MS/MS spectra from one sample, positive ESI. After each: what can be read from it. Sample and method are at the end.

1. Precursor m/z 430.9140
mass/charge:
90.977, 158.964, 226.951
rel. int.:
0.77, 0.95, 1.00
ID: Likely inorganic or metal-containing ion. Retention 1.8 min.

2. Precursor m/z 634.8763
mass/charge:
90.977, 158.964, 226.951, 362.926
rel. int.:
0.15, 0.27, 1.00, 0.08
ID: Likely inorganic or metal-containing ion. Retention 1.8 min.

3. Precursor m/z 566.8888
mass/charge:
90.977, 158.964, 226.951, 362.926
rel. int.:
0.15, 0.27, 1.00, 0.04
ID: Likely inorganic or metal-containing ion. Retention 1.8 min.

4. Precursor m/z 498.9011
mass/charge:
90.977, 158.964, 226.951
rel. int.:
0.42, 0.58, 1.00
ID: Probably not a sample metabolite as such: salt cluster ion, C7H3O10F6Na6+. Retention 1.8 min.

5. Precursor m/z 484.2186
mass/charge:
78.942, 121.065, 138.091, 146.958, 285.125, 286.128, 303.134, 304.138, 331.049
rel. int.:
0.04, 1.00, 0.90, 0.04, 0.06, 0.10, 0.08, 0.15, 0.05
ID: Fragments with one fitting formula: 121.065 C8H9O+. Formula candidates: C24H38NO5S2+, score 0.26. Retention 2.0 min.

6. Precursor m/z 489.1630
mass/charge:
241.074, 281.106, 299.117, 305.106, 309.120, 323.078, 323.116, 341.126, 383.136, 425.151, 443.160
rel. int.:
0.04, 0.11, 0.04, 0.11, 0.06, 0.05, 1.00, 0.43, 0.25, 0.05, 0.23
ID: Losses from the precursor: CH2O2 to 443.160. Formula candidates: C21H30ClN2O9+, score 0.08. Retention 3.2 min.

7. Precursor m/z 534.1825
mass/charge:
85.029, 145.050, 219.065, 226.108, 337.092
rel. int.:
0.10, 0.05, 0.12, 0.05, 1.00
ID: Ion formula probably C22H32NO14+. Retention 3.3 min.
Fragment ions: 337.092 C16H17O8+ | 226.108 C11H16NO4+ | 219.065 C12H11O4+ | 145.050 C6H9O4+ | 85.029 C4H5O2+

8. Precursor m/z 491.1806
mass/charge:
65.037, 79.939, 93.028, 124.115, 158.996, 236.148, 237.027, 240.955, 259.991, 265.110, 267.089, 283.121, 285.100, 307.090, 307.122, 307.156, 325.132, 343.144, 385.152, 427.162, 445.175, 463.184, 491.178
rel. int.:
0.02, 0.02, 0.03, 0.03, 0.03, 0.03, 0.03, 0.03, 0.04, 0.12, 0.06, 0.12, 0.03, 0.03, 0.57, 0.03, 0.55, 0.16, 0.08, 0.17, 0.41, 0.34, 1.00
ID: Losses from the precursor: CH2O2 to 445.175. Formula candidates: C19H31N4O9S+, score 0.11. Retention 3.4 min.

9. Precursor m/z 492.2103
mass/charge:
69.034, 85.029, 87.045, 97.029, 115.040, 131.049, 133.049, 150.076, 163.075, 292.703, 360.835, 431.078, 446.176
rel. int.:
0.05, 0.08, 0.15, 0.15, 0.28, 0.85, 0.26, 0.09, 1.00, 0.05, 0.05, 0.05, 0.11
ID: [M+NH4]+ of C21H30O12; a weak lead is COc1cc(C=CCO)ccc1OC1OC(COC2OCC(O)(CO)C2O)C(O)C(O)C1O or something close to it. Retention 3.4 min.
Possible structures for C21H30O12 [M+NH4]+ (probability): 0.06 COc1cc(C=CCO)ccc1OC1OC(CO)C(O)C(OC2OCC(O)(CO)C2O)C1O | 0.04 COc1cc(C=CCOC2OC(COC3OCC(O)(CO)C3O)C(O)C(O)C2O)ccc1O | 0.04 COc1cc(C=CCO)ccc1OC1OC(COC2OCC(O)(CO)C2O)C(O)C(O)C1O | 0.86 something else
Fragment ions: 446.176 C20H30O11+• | 163.075 C10H11O2+ | 150.076 C5H12NO4+ | 133.049 C5H9O4+ | 131.049 C9H7O+ | 115.040 C5H7O3+ | 97.029 C5H5O2+ | 87.045 C4H7O2+ | 85.029 C4H5O2+ | 69.034 C4H5O+

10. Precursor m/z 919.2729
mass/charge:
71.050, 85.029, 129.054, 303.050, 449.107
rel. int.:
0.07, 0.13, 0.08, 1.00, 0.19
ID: [M+H]+ of C39H50O25; a weak lead is CC1OC(OCC2OC(OC3C(Oc4c(-c5ccc(O)c(O)c5)oc5cc(OC6OC(C)C(O)C(O)C6O)cc(O)c5c4=O)OC(CO)C(O)C3O)C(O)C(O)C2O)C(O)C(O)C1O or something close to it. Retention 3.5 min.
Possible structures for C39H50O25 [M+H]+ (probability): 0.14 CC1OC(OCC2OC(OC3C(Oc4c(-c5ccc(O)c(O)c5)oc5cc(OC6OC(C)C(O)C(O)C6O)cc(O)c5c4=O)OC(CO)C(O)C3O)C(O)C(O)C2O)C(O)C(O)C1O | 0.05 CC1OC(OCC2OC(Oc3c(-c4ccc(O)c(O)c4)oc4cc(OC5OC(C)C(O)C(O)C5O)cc(O)c4c3=O)C(OC3OC(CO)C(O)C(O)C3O)C(O)C2O)C(O)C(O)C1O | 0.05 Quercetin 3-(glucosyl-(1->4)-rhamnoside) 7-rutinoside, CC1OC(OCC2OC(Oc3cc(O)c4c(=O)c(OC5OC(C)C(OC6OC(CO)C(O)C(O)C6O)C(O)C5O)c(-c5ccc(O)c(O)c5)oc4c3)C(O)C(O)C2O)C(O)C(O)C1O | 0.05 CC1OC(Oc2cc(O)c3c(=O)c(OC4OC(COC5OC(C)C(O)C(OC6OC(CO)C(O)C(O)C6O)C5O)C(O)C(O)C4O)c(-c4ccc(O)c(O)c4)oc3c2)C(O)C(O)C1O (in silico) | 0.05 CC1OC(Oc2cc(O)c3c(=O)c(OC4OC(COC5OC(CO)C(O)C(O)C5O)C(O)C(O)C4OC4OC(C)C(O)C(O)C4O)c(-c4ccc(O)c(O)c4)oc3c2)C(O)C(O)C1O (in silico) | 0.66 something else
Fragment ions: 449.107 C21H21O11+ | 303.050 C15H11O7+ | 129.054 C6H9O3+ | 85.029 C4H5O2+ | 71.050 C4H7O+

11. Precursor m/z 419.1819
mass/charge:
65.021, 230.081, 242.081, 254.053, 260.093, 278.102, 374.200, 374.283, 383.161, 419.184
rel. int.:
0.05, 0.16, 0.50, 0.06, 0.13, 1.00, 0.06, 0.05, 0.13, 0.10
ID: Ion formula probably C21H27N2O7+. This ion alone may not settle the call. Retention 3.6 min.
Fragment ions: 419.184 C21H27N2O7+ precursor | 383.161 C21H23N2O5+ | 278.102 C14H16NO5+ | 260.093 C14H14NO4+ | 242.081 C14H12NO3+ | 230.081 C13H12NO3+

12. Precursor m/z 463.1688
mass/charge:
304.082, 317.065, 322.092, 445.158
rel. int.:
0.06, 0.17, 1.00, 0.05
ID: Ion formula probably C20H28N2NaO9+. This ion alone may not settle the call. Retention 3.6 min.
Fragment ions: 445.158 C20H26N2NaO8+ | 322.092 C15H16NO7+ | 304.082 C15H14NO6+

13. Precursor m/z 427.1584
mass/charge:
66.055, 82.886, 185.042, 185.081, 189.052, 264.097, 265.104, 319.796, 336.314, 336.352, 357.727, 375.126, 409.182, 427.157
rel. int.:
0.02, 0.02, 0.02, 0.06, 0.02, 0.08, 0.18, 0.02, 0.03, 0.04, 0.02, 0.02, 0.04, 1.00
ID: Ion formula probably C18H28NaO10+. Retention 3.6 min.
Fragment ions: 427.157 C18H28NaO10+ precursor | 375.126 C14H24NaO10+ | 265.104 C12H18NaO5+ | 264.097 C12H17NaO5+• | 189.052 C9H10NaO3+ | 185.081 C9H13O4+ | 185.042 C6H10NaO5+

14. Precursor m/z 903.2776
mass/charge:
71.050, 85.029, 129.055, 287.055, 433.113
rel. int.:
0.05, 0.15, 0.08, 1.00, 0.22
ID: [M+H]+ of C39H50O24; a weak lead is CC1OC(OCC2OC(OC3C(Oc4c(-c5ccc(O)cc5)oc5cc(OC6OC(C)C(O)C(O)C6O)cc(O)c5c4=O)OC(CO)C(O)C3O)C(O)C(O)C2O)C(O)C(O)C1O or something close to it. Likely class: Flavonoids. Retention 3.6 min.
Possible structures for C39H50O24 [M+H]+ (probability): 0.13 CC1OC(Oc2c(-c3ccc(O)cc3)oc3cc(OC4OC(C)C(O)C(O)C4OC4OC(CO)C(O)C(O)C4OC4OC(CO)C(O)C(O)C4O)cc(O)c3c2=O)C(O)C(O)C1O | 0.08 CC1OC(OCC2OC(OC3C(Oc4c(-c5ccc(O)cc5)oc5cc(OC6OC(C)C(O)C(O)C6O)cc(O)c5c4=O)OC(CO)C(O)C3O)C(O)C(O)C2O)C(O)C(O)C1O | 0.07 CC1OC(OC2C(O)C(C)OC(Oc3cc(O)c4c(=O)c(OC5OC(COC6OC(CO)C(O)C(O)C6O)C(O)C(O)C5O)c(-c5ccc(O)cc5)oc4c3)C2O)C(O)C(O)C1O | 0.04 CC1OC(Oc2cc(O)c3c(=O)c(OC4OC(C)C(OC5OC(CO)C(O)C(O)C5O)C(O)C4O)c(-c4ccc(O)cc4)oc3c2)C(O)C(O)C1OC1OC(CO)C(O)C(O)C1O | 0.68 something else
Fragment ions: 433.113 C21H21O10+ | 287.055 C15H11O6+ | 129.055 C6H9O3+ | 85.029 C4H5O2+ | 71.050 C4H7O+

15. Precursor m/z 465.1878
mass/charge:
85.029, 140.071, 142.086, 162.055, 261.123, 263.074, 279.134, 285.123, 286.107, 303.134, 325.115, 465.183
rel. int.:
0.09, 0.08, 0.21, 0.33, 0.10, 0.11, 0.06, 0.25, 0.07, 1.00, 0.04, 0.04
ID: C22H29N2O9+; most likely C22H28N2O9 as [M+H]+. No structure assigned. A better scan would help confirm this. Retention 3.8 min.
Fragment ions: 465.183 C22H29N2O9+ precursor | 303.134 C16H19N2O4+ | 286.107 C16H16NO4+ | 285.123 C16H17N2O3+ | 279.134 C14H19N2O4+ | 261.123 C14H17N2O3+ | 162.055 C9H8NO2+ | 142.086 C7H12NO2+ | 140.071 C7H10NO2+ | 85.029 C4H5O2+

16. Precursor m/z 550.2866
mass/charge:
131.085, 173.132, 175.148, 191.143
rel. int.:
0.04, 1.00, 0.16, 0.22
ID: C25H44NO12+; most likely C25H40O12 as [M+NH4]+. No structure assigned. Retention 3.9 min.
Fragment ions: 191.143 C13H19O+ | 175.148 C13H19+ | 173.132 C13H17+ | 131.085 C10H11+

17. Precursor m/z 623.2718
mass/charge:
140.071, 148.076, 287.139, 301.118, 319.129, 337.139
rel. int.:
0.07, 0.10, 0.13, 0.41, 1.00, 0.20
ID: Formula candidates: C35H38F3N2O5+, score 0.45. Retention 4.0 min.

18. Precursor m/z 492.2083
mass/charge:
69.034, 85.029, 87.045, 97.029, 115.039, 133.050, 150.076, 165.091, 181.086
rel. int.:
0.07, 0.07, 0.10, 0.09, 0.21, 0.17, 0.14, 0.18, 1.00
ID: [M+NH4]+ of C21H30O12; a weak lead is C=CCc1cc(OC)c(O)c(OC2OC(COC3OCC(O)(CO)C3O)C(O)C(O)C2O)c1 or something close to it. Likely class: Organooxygen compounds. Retention 4.0 min.
Fragment ions: 181.086 C10H13O3+ | 165.091 C10H13O2+ | 150.076 C5H12NO4+ | 133.050 C5H9O4+ | 115.039 C5H7O3+ | 97.029 C5H5O2+ | 87.045 C4H7O2+ | 85.029 C4H5O2+ | 69.034 C4H5O+

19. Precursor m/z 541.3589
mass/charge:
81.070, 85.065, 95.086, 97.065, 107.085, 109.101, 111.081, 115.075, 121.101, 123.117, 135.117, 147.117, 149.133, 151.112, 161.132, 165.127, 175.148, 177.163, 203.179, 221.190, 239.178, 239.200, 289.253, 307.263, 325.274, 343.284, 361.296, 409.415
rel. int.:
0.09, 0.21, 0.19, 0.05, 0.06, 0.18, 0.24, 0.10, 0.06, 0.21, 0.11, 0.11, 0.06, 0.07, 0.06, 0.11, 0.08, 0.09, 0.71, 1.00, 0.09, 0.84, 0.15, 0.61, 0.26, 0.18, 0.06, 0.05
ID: Ion formula probably C26H53O11+. Retention 4.0 min.
Fragment ions: 361.296 C20H41O5+ | 343.284 C20H39O4+ | 289.253 C20H33O+ | 239.200 C15H27O2+ | 221.190 C15H25O+ | 203.179 C15H23+ | 177.163 C13H21+ | 175.148 C13H19+ | 165.127 C11H17O+ | 161.132 C12H17+ | 151.112 C10H15O+ | 149.133 C11H17+ | 147.117 C11H15+ | 135.117 C10H15+ | 123.117 C9H15+ | 121.101 C9H13+ | 115.075 C6H11O2+ | 111.081 C7H11O+ | 109.101 C8H13+ | 107.085 C8H11+ | 97.065 C6H9O+ | 95.086 C7H11+ | 85.065 C5H9O+ | 81.070 C6H9+

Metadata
Organism or sample type: Cereus peruvianus
Mass spectrometer: Orbitrap Fusion
Study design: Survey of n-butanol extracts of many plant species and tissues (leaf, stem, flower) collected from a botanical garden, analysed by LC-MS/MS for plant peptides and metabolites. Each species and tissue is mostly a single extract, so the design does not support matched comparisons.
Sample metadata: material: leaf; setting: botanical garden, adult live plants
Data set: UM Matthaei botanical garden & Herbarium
